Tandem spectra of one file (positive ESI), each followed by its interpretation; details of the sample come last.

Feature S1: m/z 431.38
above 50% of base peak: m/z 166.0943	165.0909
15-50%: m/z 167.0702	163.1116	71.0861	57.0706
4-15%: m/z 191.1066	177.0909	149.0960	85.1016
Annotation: By mass alone: 85.1016 C6H13+, 71.0861 C5H11+, 57.0706 C4H9+. No formula scored well. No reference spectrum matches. tR 9.5 min.

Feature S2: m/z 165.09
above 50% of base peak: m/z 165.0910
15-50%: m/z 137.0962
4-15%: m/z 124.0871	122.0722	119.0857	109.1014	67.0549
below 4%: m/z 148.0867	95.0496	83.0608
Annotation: By mass alone: 67.0549 C5H7+. No formula scored well. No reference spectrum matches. tR 9.5 min.

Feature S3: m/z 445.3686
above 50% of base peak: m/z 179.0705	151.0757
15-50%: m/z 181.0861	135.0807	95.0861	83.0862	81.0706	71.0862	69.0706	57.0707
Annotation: By mass alone: 95.0861 C7H11+, 83.0862 C6H11+, 81.0706 C6H9+, 71.0862 C5H11+, 69.0706 C5H9+, 57.0707 C4H9+. No formula scored well. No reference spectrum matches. tR 9.5 min.

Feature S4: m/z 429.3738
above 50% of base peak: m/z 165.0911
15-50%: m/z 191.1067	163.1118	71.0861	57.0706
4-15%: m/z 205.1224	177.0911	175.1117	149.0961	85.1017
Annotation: By mass alone: 85.1017 C6H13+, 71.0861 C5H11+, 57.0706 C4H9+. No formula scored well. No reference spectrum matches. tR 9.5 min.

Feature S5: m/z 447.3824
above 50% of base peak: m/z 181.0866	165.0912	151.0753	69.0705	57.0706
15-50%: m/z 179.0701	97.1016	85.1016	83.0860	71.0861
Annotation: By mass alone: 97.1016 C7H13+, 85.1016 C6H13+, 83.0860 C6H11+, 71.0861 C5H11+, 69.0705 C5H9+, 57.0706 C4H9+. No formula scored well. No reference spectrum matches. tR 9.5 min.

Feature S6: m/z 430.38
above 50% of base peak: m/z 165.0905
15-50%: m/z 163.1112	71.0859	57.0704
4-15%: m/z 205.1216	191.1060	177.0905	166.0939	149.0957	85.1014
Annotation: By mass alone: 85.1014 C6H13+, 71.0859 C5H11+, 57.0704 C4H9+. No formula scored well. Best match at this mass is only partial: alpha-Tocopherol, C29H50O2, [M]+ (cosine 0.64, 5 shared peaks). tR 9.5 min.

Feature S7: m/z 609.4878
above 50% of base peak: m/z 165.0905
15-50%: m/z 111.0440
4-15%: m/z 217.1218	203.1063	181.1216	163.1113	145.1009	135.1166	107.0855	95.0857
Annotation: No formula scored well. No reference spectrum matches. tR 9.5 min.

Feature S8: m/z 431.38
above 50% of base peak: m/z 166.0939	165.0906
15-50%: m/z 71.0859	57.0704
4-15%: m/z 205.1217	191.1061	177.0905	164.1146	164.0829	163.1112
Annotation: By mass alone: 71.0859 C5H11+, 57.0704 C4H9+. No formula scored well. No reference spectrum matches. tR 9.5 min.

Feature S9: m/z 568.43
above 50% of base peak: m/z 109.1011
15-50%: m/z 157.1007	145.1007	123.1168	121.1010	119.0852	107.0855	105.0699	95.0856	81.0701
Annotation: No formula scored well. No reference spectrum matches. tR 9.5 min.

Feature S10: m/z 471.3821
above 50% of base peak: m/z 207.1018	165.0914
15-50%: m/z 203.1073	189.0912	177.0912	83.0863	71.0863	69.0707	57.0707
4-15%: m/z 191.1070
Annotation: By mass alone: 83.0863 C6H11+, 71.0863 C5H11+, 69.0707 C5H9+, 57.0707 C4H9+. No formula scored well. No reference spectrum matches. tR 9.5 min.

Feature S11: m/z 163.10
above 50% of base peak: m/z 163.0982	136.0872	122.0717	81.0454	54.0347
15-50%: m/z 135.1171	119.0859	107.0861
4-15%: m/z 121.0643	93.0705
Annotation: By mass alone: 107.0861 C8H11+, 93.0705 C7H9+, 81.0454 C4H5N2+, 54.0347 C3H4N+. No formula scored well. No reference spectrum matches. tR 9.6 min.

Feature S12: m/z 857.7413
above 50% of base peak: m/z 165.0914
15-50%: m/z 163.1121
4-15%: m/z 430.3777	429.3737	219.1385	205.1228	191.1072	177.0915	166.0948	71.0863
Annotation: By mass alone: 71.0863 C5H11+. No formula scored well. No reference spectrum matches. tR 9.6 min.

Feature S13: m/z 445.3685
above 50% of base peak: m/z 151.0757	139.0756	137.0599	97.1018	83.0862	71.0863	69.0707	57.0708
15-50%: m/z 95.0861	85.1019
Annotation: By mass alone: 97.1018 C7H13+, 95.0861 C7H11+, 85.1019 C6H13+, 83.0862 C6H11+, 71.0863 C5H11+, 69.0707 C5H9+, 57.0708 C4H9+. No formula scored well. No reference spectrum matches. tR 9.6 min.

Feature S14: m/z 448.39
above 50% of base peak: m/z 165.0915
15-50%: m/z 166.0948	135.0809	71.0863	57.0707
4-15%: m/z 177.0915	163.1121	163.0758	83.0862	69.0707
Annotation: By mass alone: 83.0862 C6H11+, 71.0863 C5H11+, 69.0707 C5H9+, 57.0707 C4H9+. No formula scored well. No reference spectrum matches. tR 9.6 min.

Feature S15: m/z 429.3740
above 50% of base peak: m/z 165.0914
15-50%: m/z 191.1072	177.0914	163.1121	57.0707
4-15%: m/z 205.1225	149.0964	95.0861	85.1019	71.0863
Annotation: By mass alone: 95.0861 C7H11+, 85.1019 C6H13+, 71.0863 C5H11+, 57.0707 C4H9+. No formula scored well. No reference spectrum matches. tR 9.6 min.

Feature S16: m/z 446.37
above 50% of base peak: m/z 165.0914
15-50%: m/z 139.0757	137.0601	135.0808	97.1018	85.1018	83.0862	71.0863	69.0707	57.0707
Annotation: Ion formula probably C29H49O3+. What was isolated is the M+1 isotope of that ion. (p = 0.81). tR 9.6 min.

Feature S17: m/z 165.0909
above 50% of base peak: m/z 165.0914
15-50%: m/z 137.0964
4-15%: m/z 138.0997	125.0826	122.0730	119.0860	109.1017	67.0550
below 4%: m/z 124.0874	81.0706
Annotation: By mass alone: 109.1017 C8H13+, 81.0706 C6H9+, 67.0550 C5H7+. No formula scored well. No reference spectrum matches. tR 9.6 min.

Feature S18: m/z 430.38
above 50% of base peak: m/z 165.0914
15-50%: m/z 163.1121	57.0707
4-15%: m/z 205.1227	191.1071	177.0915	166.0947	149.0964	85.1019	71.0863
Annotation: By mass alone: 85.1019 C6H13+, 71.0863 C5H11+, 57.0707 C4H9+. No formula scored well. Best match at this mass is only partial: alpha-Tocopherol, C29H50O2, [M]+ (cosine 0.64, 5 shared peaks). tR 9.6 min.

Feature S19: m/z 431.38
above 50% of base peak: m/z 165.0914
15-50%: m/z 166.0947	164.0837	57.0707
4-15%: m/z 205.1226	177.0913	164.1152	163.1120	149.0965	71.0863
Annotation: By mass alone: 71.0863 C5H11+, 57.0707 C4H9+. No formula scored well. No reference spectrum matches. tR 9.6 min.

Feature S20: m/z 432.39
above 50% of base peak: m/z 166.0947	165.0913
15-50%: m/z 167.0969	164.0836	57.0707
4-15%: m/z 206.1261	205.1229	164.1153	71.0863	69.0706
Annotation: By mass alone: 71.0863 C5H11+, 69.0706 C5H9+, 57.0707 C4H9+. No formula scored well. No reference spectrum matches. tR 9.6 min.

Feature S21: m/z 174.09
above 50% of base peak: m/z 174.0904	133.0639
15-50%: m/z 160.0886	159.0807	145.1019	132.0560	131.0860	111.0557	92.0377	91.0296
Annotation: No formula scored well. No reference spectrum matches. tR 9.6 min.

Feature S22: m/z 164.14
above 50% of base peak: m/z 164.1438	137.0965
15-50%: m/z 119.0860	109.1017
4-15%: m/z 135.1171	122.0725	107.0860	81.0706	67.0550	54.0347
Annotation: No formula scored well. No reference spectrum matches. tR 9.6 min.

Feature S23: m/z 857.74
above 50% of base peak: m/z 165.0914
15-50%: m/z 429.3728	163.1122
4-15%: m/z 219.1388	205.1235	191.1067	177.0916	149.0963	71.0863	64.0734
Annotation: By mass alone: 71.0863 C5H11+. No formula scored well. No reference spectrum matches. tR 9.6 min.

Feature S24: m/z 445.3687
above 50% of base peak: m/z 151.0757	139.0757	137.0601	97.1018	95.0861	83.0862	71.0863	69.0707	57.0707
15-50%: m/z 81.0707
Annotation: By mass alone: 97.1018 C7H13+, 95.0861 C7H11+, 83.0862 C6H11+, 81.0707 C6H9+, 71.0863 C5H11+, 69.0707 C5H9+, 57.0707 C4H9+. No formula scored well. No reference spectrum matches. tR 9.6 min.

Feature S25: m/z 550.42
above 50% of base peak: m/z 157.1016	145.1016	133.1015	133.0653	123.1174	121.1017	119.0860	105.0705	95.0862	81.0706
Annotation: By mass alone: 105.0705 C8H9+, 95.0862 C7H11+, 81.0706 C6H9+. No formula scored well. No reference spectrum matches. tR 9.6 min.

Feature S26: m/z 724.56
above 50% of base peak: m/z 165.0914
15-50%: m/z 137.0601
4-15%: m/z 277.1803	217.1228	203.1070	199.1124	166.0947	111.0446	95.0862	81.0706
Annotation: By mass alone: 95.0862 C7H11+, 81.0706 C6H9+. No formula scored well. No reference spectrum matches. tR 9.6 min.

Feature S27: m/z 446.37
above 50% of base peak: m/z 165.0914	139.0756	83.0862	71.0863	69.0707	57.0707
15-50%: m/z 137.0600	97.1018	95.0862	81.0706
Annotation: By mass alone: 97.1018 C7H13+, 95.0862 C7H11+, 83.0862 C6H11+, 81.0706 C6H9+, 71.0863 C5H11+, 69.0707 C5H9+, 57.0707 C4H9+. No formula scored well. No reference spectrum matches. tR 9.6 min.

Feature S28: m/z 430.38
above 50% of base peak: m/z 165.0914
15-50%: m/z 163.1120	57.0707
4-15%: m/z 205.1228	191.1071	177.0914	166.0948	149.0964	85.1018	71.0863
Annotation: By mass alone: 85.1018 C6H13+, 71.0863 C5H11+, 57.0707 C4H9+. No formula scored well. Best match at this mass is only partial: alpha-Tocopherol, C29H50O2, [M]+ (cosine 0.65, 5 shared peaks). tR 9.6 min.

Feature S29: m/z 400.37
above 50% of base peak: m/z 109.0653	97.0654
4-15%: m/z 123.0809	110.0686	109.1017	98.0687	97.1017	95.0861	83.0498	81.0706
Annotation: Ion formula probably C28H47O+. What was isolated is the M+1 isotope of that ion. (p = 0.57). tR 9.7 min.

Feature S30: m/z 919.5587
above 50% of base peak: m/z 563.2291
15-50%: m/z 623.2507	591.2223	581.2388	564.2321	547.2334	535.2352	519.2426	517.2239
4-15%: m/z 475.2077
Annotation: No formula scored well. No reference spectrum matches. tR 9.7 min.

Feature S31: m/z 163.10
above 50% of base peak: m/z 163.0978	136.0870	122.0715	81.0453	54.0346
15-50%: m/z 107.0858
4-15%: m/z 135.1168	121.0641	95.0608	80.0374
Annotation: By mass alone: 81.0453 C4H5N2+, 54.0346 C3H4N+. No formula scored well. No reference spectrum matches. tR 9.7 min.

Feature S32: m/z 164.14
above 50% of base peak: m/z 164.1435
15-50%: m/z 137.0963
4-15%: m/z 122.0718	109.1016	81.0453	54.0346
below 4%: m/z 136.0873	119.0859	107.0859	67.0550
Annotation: No formula scored well. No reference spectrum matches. tR 9.7 min.

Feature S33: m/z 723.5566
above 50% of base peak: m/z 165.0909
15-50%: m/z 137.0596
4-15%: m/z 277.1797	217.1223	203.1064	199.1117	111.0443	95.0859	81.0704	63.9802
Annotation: By mass alone: 81.0704 C6H9+. No formula scored well. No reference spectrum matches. tR 9.7 min.

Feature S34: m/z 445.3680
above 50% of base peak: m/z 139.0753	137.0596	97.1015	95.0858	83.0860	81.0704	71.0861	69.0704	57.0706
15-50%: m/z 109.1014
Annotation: By mass alone: 97.1015 C7H13+, 83.0860 C6H11+, 81.0704 C6H9+, 71.0861 C5H11+, 69.0704 C5H9+, 57.0706 C4H9+. No formula scored well. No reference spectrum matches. tR 9.7 min.

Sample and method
Organism or sample type: Euphorbiaceae
Instrument: Q-Exactive Plus
Preparation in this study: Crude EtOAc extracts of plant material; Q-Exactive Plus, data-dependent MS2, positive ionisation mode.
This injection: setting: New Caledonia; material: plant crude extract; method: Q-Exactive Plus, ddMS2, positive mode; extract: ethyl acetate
Project: New Caledonian Euphorbiaceae part1
